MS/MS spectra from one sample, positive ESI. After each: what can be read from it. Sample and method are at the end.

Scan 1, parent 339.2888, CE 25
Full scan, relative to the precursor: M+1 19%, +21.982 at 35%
79.0545|1% "C6H7+",80.9483|1%,81.0703|9% "C6H9+",83.0860|10% "C6H11+",85.0288|4% "C4H5O2+",85.0650|1% "C5H9O+",85.1015|2% "C6H13+",93.0702|3% "C7H9+",95.0858|11% "C7H11+",97.0650|1% "C6H9O+",97.1014|9% "C7H13+",107.0858|3% "C8H11+",109.1014|6% "C8H13+",111.0804|1% "C7H11O+",111.1169|3% "C8H15+",116.0528|2%,121.1011|7% "C9H13+",123.1167|3% "C9H15+",125.0960|1% "C8H13O+",125.1323|1% "C9H17+",135.1166|7% "C10H15+",137.1324|2% "C10H17+",139.1113|1% "C9H15O+",149.1325|3% "C11H17+",151.1479|1% "C11H19+",153.1271|1% "C10H17O+",163.1477|2% "C12H19+",165.1633|1% "C12H21+",227.0826|5%,247.2416|2% "C18H31+",263.2358|1%,265.2529|2% "C18H33O+",283.1452|21%,297.2901|2%,322.3177|1%,339.2900|100% "C21H39O3+ (precursor)"
ID: Ion formula C21H39O3+; adduct and structure open. It comes off at 1.6 min.

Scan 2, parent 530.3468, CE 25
79.0547|6% "C6H7+",81.0703|9% "C6H9+",86.0967|8%,89.0602|6%,91.0545|9% "C7H7+",93.0700|7% "C7H9+",95.0858|9% "C7H11+",103.0392|100% "C4H7O3+",104.1070|13%,105.0700|18% "C8H9+",107.0857|7% "C8H11+",109.1014|6% "C8H13+",111.0808|6% "C7H11O+",117.0699|5% "C9H9+",119.0854|15% "C9H11+",121.1014|6% "C9H13+",131.0858|6% "C10H11+",133.1010|75% "C10H13+",146.9815|34%,147.0801|5% "C10H11O+",147.1164|6% "C11H15+",149.0959|16% "C10H13O+",153.0907|6% "C9H13O2+",157.0492|17% "C7H9O4+",157.1007|5% "C12H13+",171.1010|19% "C9H15O3+",171.1165|5% "C13H15+",185.1317|4% "C14H17+",189.1119|21% "C9H17O4+",203.1792|22% "C15H23+",225.1110|4%,269.2256|13% "C20H29+",325.2732|17% "C20H37O3+",330.2796|8% "C22H36NO+",389.2668|84%,471.2477|44%
ID: C31H48NO6+; most likely C31H44O6 as [M+NH4]+. No structure assigned. A better scan would help confirm this. The spectrum may be mixed. It comes off at 1.6 min.

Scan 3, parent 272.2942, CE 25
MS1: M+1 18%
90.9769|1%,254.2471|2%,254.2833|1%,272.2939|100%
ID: Ion formula C17H38NO+; adduct and structure open. A better scan would help confirm this. It comes off at 1.6 min.

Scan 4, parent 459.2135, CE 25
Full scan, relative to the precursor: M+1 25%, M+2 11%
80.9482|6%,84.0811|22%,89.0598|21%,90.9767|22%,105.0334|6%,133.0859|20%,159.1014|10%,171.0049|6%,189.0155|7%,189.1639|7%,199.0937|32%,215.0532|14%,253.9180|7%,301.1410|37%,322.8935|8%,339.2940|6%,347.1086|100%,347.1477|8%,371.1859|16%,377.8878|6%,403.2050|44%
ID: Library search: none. No formula scored well. By mass alone: 159.1014 C8H15O3+, 133.0859 C6H13O3+, 89.0598 C4H9O2+, 84.0811 C5H10N+. Possible markers: 133.0859 (polyethylene glycol unit), 89.0598 (polyethylene glycol unit), 84.0811 (lysine or pipecolate immonium). It comes off at 1.6 min.

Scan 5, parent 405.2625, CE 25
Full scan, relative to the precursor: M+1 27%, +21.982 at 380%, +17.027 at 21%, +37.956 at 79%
80.9484|4%,83.0856|2%,85.0650|1%,90.9771|5%,109.1013|14% "C8H13+",110.8605|2%,111.1170|21% "C8H15+",125.0961|1%,127.1117|22% "C8H15O+",129.1276|10% "C8H17O+",149.0231|100% "C8H5O3+",163.1119|1%,167.0337|22% "C8H7O4+",204.1772|1%,210.9111|2%,220.9350|4%,254.0126|1%,278.8939|2%,313.3281|2%,318.7920|3%,325.2722|5%,336.8022|5%,363.7912|3%,381.8000|3%
ID: C24H37O5+; most likely C24H36O5 as [M+H]+. No structure assigned. Class: Benzene and substituted derivatives. A better scan would help confirm this. It comes off at 1.6 min.
Candidates for C24H36O5 [M+H]+, with the chance of each: 2-O-octanoyl 1-O-octyl benzene-1,2-dicarboxylate, CCCCCCCCOC(=O)c1ccccc1C(=O)OC(=O)CCCCCCC: 0.06; CCCCC(CC)COC(=O)c1ccccc1C(=O)OCC(CC)CCC(C)=O (in silico): 0.05; CCCCCCCCOC(=O)c1ccccc1C(=O)OCCCCCCCC=O (in silico): 0.03; none of these: 0.86

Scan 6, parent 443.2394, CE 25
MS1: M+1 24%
90.9766|1%,143.1065|1%,165.0881|1% "C8H14NaO2+",171.0046|2%,183.0989|3% "C8H16NaO3+",189.0154|5% "C8H6NaO4+",259.0583|1% "C12H12NaO5+",301.1404|20% "C16H22NaO4+",331.1145|9% "C16H20NaO6+",371.1822|11% "C20H28NaO5+",402.2537|1%,425.2274|1%,443.2395|100% "C24H36NaO6+ (precursor)"
ID: C24H36NaO6+; most likely C24H36O6 as [M+Na]+. No structure assigned. Class: Benzene and substituted derivatives. It comes off at 1.6 min.

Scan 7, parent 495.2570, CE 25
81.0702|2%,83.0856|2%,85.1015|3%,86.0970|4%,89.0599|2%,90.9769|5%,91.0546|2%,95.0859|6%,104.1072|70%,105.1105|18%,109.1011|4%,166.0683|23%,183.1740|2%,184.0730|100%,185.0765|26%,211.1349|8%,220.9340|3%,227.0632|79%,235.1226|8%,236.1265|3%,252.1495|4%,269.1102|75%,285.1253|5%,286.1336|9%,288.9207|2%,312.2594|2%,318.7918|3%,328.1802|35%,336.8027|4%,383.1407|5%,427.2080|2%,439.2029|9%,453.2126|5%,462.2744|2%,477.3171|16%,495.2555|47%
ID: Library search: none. No formula scored well. By mass alone: 104.1072 C5H14NO+, 95.0859 C7H11+. Possible markers: 104.1072 (choline). The spectrum may be mixed. It comes off at 1.6 min.

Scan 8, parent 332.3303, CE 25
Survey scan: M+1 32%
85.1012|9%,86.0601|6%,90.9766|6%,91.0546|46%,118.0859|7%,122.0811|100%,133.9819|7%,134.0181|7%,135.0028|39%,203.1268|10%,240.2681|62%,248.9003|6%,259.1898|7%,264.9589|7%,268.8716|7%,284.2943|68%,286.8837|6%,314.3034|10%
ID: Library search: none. No formula scored well. By mass alone: 122.0811 C4H12NO3+, 118.0859 C5H12NO2+, 91.0546 C7H7+, 86.0601 C4H8NO+, 85.1012 C6H13+. Possible markers: 91.0546 (benzyl or tropylium). It comes off at 1.6 min.

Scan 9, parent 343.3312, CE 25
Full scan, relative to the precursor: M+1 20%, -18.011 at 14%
81.0703|21% "C6H9+",83.0861|19% "C6H11+",90.9768|10%,95.0855|26% "C7H11+",97.1015|27% "C7H13+",109.1013|23% "C8H13+",111.1166|16% "C8H15+",114.0915|8% "C6H12NO+",121.1010|14% "C9H13+",123.1168|18% "C9H15+",133.1008|13% "C10H13+",135.1165|9% "C10H15+",137.1321|12% "C10H17+",139.1115|10% "C9H15O+",141.1269|13% "C9H17O+",147.1167|12% "C11H15+",149.1321|14% "C11H17+",151.1110|8% "C10H15O+",151.1473|10% "C11H19+",155.1059|9% "C9H15O2+",155.1426|10% "C10H19O+",156.1378|30% "C9H18NO+",161.1320|12% "C12H17+",163.1476|13% "C12H19+",165.1631|10% "C12H21+",172.1329|26% "C9H18NO2+",173.1163|13%,175.1477|11% "C13H19+",179.1429|9% "C12H19O+",179.1789|15% "C13H23+",245.2258|68%,263.2366|100%,280.2629|95% "C18H34NO+",281.2471|21%,298.2731|58%,299.2563|29%
ID: C20H43N2O2+; most likely C20H42N2O2 as [M+H]+. No structure assigned. A better scan would help confirm this. It comes off at 1.6 min.
Candidates for C20H42N2O2 [M+H]+, with the chance of each: N-[2-(2-hydroxyethylamino)ethyl]hexadecanamide, CCCCCCCCCCCCCCCC(=O)NCCNCCO: 0.15; CCCCCCCCCCCCCCCC(=O)N(CCN)CCO (in silico): 0.05; none of these: 0.80

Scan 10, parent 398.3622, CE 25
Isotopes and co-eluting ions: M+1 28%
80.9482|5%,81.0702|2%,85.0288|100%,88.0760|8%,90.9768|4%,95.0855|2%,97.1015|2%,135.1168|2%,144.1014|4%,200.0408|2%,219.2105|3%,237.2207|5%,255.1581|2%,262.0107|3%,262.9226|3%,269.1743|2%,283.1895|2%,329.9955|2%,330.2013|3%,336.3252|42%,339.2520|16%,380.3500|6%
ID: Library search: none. No formula scored well. By mass alone: 88.0760 C4H10NO+, 85.0288 C4H5O2+. It comes off at 1.7 min.

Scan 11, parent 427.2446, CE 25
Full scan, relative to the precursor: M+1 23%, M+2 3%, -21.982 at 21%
90.9768|1%,167.1038|1%,169.1195|4% "C8H18NaO2+",171.0049|3%,189.0153|5% "C8H6NaO4+",220.9351|1%,299.1248|17% "C16H20NaO4+",301.1407|1% "C16H22NaO4+",315.1197|1% "C16H20NaO5+",317.1356|9% "C16H22NaO5+",427.2456|100% "C24H36NaO5+ (precursor)"
ID: C24H36NaO5+; most likely C24H36O5 as [M+Na]+. No structure assigned. It comes off at 1.7 min.

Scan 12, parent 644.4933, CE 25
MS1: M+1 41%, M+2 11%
85.1015|2%,86.0969|2%,87.0446|7% "C4H7O2+",89.0600|89% "C4H9O2+",90.9771|3%,104.1073|6%,130.0858|2%,131.0702|4%,133.0858|100% "C6H13O3+",175.0959|2%,177.1117|38% "C8H17O4+",184.0737|2%,214.1073|2%,221.1375|7% "C10H21O5+",262.0821|2%,283.1751|4%,288.9225|1%,301.8113|3%,309.1911|2%,339.2906|2%,371.2264|2%,415.2540|5% "C18H39O10+",459.2800|36% "C20H43O11+",461.3215|5%,464.2260|3%,508.1435|2%,512.3376|3%,585.3164|5%,627.4611|2%,644.4915|6% "C32H70NO11+ (precursor)"
ID: C32H70NO11+; most likely C32H66O11 as [M+NH4]+. No structure assigned. Class: Organooxygen compounds. It comes off at 1.7 min.
Candidates for C32H66O11 [M+NH4]+, with the chance of each: CCCCCCCCCCCCOCCOCCOCCOCCOCCOCCOCCOCCOCCOCCO: 0.37; CC(C)CC(C)CC(CC(C)C)OCCOCCOCCOCCOCCOCCOCCOCCOCCOCCO: 0.06; CCCCCCCCCCC(C)OCCOCCOCCOCCOCCOCCOCCOCCOCCOCCO (in silico): 0.04; none of these: 0.53

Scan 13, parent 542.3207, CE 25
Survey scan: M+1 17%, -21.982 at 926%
84.8712|1%,85.1016|3%,86.0968|11% "C5H12N+",89.0600|16%,90.9770|3%,99.1168|1%,104.1071|85% "C5H14NO+",133.0858|14%,146.9814|13% "C2H5NaO4P+",155.1788|2%,164.9207|1%,177.1119|5%,179.8325|1%,184.0730|6%,221.1384|1%,221.9368|1%,282.9048|2%,287.2570|1%,337.2719|5% "C19H38NaO3+",350.8931|2%,355.8719|2%,371.2259|1%,423.8587|1%,439.2197|2%,478.3355|1%,483.2474|100% "C23H41NaO7P+",525.4011|3%,542.3203|32% "C26H50NNaO7P+ (precursor)"
ID: C26H50NNaO7P+; most likely C26H50NO7P as [M+Na]+. No structure assigned. Class: Glycerophospholipids. It comes off at 1.7 min.

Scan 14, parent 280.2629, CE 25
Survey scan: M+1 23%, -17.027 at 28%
81.0703|9% "C6H9+",82.9453|8%,83.0859|7% "C6H11+",90.9770|4%,95.0858|13% "C7H11+",97.1013|5% "C7H13+",100.0759|3% "C5H10NO+",107.0853|3% "C8H11+",109.1013|10% "C8H13+",111.1173|2% "C8H15+",114.0915|4% "C6H12NO+",119.0856|3% "C9H11+",121.1010|5% "C9H13+",123.1169|6% "C9H15+",128.1069|3% "C7H14NO+",133.1011|5% "C10H13+",135.1166|5% "C10H15+",137.1322|4% "C10H17+",142.1226|2% "C8H16NO+",147.1165|5% "C11H15+",149.0232|5%,149.1326|5% "C11H17+",150.0265|4%,151.1477|3% "C11H19+",161.1323|6%,163.1476|4% "C12H19+",165.1633|5% "C12H21+",175.1479|4%,179.1792|4% "C13H23+",189.1633|3%,216.9517|2%,221.2258|3% "C16H29+",234.9615|3%,245.2260|29% "C18H29+",263.2365|35% "C18H31O+",280.2628|100% "C18H34NO+ (precursor)"
ID: C18H34NO+; most likely C18H33NO as [M+H]+. No structure assigned. It comes off at 1.7 min.

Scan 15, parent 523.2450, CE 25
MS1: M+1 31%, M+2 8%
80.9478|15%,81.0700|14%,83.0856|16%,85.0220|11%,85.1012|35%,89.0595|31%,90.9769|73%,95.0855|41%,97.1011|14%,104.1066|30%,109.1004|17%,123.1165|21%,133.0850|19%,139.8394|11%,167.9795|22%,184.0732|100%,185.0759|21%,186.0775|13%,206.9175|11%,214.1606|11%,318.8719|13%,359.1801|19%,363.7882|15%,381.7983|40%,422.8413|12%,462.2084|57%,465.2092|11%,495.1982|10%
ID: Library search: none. No formula scored well. By mass alone: 123.1165 C9H15+, 104.1066 C5H14NO+, 97.1011 C7H13+, 95.0855 C7H11+, 89.0595 C4H9O2+, 85.1012 C6H13+, 83.0856 C6H11+, 81.0700 C6H9+. Possible markers: 104.1066 (choline), 89.0595 (polyethylene glycol unit). It comes off at 1.7 min.

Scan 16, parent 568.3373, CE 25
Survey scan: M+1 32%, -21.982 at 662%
80.9482|2%,86.0969|12% "C5H12N+",89.0601|2%,90.9767|2%,104.1072|100% "C5H14NO+",133.0860|2%,146.9816|17%,177.1114|1%,184.0730|50% "C5H15NO4P+",213.8551|2%,220.9343|1%,350.8921|1%,363.2888|5% "C23H39O3+",385.2705|3%,438.2061|2%,463.2202|3%,465.2363|1%,481.2303|6%,509.2631|88%,523.4220|1%,550.3297|6% "C30H49NO6P+",568.3376|39% "C30H51NO7P+ (precursor)"
ID: A weak lead: LPC 22:6, C30H50NO7P, [M+H]+. It comes off at 1.7 min.

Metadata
Organism or sample type: Homo sapiens
Acquired on: ABI Sciex 6600 TripleTOF
Material: Cultured cells
Strain: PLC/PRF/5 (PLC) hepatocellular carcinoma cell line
Genotype: wild type
Sample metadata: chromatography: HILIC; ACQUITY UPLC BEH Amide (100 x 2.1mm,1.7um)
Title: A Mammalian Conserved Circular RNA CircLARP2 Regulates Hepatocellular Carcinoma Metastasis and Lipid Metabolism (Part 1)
